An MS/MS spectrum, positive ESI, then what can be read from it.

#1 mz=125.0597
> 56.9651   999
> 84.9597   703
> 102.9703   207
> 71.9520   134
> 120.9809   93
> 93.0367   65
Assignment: Best ion formula, uncertain: C7H9O2+. The call may need more than this one scan. Much of the strong signal is not assigned to this ion. tR 3.0 min.

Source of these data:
Sample origin: Homo sapiens
MS platform: Q Exactive
Study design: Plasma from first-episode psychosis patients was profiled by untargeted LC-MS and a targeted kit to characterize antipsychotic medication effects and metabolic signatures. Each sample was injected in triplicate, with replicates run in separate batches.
Material: plasma
Clinical group: first episode psychosis
Title: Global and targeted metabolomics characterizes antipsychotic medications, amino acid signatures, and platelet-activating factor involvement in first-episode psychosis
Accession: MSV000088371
